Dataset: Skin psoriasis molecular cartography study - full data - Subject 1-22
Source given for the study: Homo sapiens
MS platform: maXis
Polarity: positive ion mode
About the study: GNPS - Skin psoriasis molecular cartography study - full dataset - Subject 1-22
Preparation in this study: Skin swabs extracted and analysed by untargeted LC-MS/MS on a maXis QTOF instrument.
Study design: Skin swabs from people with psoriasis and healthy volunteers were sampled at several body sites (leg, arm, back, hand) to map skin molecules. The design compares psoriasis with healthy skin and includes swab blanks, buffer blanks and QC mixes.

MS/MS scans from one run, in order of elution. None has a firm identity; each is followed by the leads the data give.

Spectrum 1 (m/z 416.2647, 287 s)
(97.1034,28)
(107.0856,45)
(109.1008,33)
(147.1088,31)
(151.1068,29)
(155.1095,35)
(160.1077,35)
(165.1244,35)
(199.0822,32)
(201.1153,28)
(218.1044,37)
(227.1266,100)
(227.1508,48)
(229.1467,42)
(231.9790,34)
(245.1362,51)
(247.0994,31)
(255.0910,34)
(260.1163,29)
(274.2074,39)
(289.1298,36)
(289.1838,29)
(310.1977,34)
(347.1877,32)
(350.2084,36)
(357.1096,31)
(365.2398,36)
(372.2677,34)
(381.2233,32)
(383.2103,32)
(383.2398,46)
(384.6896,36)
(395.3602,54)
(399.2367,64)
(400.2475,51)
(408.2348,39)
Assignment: Mass differences fit NH3 to 399.2367. Small ions: 151.1068 C5H15N2O3+, 109.1008 C8H13+, 107.0856 C8H11+.

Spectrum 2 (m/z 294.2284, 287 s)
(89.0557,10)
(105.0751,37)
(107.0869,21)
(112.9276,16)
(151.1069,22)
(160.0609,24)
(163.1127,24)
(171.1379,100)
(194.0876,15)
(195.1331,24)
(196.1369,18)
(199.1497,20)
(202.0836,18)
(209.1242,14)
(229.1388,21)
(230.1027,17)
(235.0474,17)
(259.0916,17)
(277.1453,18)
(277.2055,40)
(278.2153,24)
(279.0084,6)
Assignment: No annotation.

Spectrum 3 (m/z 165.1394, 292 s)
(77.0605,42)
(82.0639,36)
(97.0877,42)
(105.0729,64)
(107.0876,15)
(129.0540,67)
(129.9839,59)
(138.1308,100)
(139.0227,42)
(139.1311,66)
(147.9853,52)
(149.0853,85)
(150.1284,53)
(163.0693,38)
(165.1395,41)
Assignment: Ion formula probably C10H17N2+. A better scan would help confirm this. Much of the strong signal is not assigned to this ion.

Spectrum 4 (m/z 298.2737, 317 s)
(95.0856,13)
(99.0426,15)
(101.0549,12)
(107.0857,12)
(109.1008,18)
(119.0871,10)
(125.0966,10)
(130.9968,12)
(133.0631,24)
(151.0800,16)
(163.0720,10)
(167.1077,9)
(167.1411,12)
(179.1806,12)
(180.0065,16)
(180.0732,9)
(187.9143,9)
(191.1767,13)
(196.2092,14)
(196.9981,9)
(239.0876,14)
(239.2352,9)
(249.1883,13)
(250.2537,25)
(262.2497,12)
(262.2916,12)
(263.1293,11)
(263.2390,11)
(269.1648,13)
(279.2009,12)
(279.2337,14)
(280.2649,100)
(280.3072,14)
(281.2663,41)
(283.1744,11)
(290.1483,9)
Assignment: Composition C18H36NO2+; not identified further. Much of the strong signal is not assigned to this ion.

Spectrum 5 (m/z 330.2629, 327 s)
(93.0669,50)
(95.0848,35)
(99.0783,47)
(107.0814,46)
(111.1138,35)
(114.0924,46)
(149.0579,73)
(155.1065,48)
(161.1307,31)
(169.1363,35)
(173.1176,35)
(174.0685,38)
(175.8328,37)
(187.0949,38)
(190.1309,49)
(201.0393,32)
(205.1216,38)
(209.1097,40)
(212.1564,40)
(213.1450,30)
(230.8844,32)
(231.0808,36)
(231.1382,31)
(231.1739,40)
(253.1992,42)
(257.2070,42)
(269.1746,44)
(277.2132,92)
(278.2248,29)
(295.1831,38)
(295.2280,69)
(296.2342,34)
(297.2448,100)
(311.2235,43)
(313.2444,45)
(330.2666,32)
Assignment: Ion formula probably C18H36NO4+. Much of the strong signal is not assigned to this ion.

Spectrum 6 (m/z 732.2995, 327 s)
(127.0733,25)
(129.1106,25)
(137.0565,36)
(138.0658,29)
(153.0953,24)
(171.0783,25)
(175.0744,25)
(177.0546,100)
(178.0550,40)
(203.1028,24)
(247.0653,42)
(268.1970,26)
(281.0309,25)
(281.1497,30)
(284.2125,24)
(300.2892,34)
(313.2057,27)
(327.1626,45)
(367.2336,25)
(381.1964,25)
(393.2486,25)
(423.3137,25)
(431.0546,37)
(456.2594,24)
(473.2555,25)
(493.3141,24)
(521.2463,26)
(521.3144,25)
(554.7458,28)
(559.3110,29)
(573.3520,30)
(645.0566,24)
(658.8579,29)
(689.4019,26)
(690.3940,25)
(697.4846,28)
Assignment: Ion formula probably C40H46NO12+. This ion alone may not settle the call.

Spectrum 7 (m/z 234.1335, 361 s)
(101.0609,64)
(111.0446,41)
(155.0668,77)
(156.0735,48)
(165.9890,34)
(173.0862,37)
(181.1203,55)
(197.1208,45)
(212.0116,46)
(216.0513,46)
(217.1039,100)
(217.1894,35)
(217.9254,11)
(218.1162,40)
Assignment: Composition C10H20NO5+; not identified further. Much of the strong signal is not assigned to this ion.

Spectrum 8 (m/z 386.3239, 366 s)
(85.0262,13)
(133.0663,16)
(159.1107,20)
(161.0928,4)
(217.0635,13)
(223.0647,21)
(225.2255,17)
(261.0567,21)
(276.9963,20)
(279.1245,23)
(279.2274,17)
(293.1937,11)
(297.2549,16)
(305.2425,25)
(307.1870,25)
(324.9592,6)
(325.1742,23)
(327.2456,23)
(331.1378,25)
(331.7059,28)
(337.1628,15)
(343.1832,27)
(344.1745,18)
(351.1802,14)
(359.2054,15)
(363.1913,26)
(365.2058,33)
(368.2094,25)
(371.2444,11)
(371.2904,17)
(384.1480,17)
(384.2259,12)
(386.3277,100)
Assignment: Ion formula probably C22H44NO4+. A better scan would help confirm this. Much of the strong signal is not assigned to this ion.

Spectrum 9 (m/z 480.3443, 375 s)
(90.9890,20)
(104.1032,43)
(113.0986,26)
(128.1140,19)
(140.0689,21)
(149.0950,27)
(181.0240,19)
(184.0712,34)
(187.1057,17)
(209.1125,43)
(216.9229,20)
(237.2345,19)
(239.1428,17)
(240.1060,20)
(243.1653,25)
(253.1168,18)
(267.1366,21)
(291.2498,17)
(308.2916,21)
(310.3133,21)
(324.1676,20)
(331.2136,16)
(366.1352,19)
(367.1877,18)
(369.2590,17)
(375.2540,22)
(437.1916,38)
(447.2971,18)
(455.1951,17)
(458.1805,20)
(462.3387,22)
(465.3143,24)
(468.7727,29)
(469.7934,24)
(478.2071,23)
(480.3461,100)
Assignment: Ion formula probably C24H51NO6P+. Much of the strong signal is not assigned to this ion.

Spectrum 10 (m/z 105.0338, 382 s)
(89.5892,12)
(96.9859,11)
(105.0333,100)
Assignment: Ion formula probably C7H5O+. A better scan would help confirm this.

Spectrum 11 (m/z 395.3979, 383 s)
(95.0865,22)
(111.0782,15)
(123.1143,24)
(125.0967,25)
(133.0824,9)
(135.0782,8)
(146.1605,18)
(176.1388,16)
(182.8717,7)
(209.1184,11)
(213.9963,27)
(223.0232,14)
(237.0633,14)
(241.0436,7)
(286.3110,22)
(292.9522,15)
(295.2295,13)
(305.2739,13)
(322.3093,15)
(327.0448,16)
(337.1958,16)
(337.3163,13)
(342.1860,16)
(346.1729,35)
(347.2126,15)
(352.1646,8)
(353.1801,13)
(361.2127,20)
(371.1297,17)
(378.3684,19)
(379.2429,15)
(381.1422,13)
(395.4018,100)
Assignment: Small ions: 125.0967 C8H13O+, 95.0865 C7H11+.

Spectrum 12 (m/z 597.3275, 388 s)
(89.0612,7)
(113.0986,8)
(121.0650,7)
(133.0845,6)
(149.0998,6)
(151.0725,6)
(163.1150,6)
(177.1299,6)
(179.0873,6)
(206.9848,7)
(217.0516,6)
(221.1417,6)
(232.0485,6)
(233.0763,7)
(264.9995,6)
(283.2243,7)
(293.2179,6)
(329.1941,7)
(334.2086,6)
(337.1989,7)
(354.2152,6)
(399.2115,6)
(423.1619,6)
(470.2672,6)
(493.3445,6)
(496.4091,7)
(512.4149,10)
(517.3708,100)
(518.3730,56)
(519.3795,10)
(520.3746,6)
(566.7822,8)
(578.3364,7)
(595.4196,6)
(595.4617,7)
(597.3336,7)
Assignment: Tentatively CCCCCCCCCCCCOCCOCCOCCOCCOCCOCCOCCOS(=O)(=O)O or a related isomer (C26H54O11S, [M+Na]+). A better scan would help confirm this.
Ranked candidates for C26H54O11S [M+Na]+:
CCCCCCCCCCCCOCCOCCOCCOCCOCCOCCOCCOS(=O)(=O)O, p=0.63
not listed, p=0.37
Annotated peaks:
597.3336 C26H54NaO11S+ (precursor)
517.3708 C26H54NaO8+ (SO3 lost)
329.1941 C15H30NaO6+
177.1299 C9H21OS+
163.1150 C8H19OS+
149.0998 C7H17OS+
121.0650 C8H9O+

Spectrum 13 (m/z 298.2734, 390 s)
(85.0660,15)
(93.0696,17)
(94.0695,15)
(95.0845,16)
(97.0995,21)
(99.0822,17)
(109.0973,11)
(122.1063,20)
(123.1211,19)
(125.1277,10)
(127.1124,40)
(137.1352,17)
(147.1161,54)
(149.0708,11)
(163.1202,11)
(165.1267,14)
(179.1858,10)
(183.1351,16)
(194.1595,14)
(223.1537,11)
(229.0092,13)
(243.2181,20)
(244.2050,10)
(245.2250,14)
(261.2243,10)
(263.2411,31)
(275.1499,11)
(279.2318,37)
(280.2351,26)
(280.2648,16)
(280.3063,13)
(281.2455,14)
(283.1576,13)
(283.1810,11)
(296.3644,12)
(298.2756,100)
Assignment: Composition C18H36NO2+; not identified further. Much of the strong signal is not assigned to this ion.

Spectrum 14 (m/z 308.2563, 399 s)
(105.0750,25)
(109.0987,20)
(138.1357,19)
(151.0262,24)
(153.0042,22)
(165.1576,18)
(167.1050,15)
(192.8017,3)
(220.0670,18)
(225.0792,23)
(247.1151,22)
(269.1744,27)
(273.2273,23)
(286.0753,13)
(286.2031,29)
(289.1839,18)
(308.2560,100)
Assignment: Ion formula probably C17H35NNaO2+. This ion alone may not settle the call. Much of the strong signal is not assigned to this ion.

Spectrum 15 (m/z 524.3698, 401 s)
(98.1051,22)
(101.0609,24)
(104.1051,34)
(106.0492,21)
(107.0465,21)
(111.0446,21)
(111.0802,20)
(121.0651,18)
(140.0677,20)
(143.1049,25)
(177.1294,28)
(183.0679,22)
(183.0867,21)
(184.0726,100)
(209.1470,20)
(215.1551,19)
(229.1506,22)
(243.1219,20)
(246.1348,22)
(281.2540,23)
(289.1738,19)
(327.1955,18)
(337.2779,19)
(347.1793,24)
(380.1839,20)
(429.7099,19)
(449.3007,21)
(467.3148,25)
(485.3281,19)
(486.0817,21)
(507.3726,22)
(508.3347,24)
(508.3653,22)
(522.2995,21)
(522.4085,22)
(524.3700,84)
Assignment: Ion formula probably C26H55NO7P+. A better scan would help confirm this.
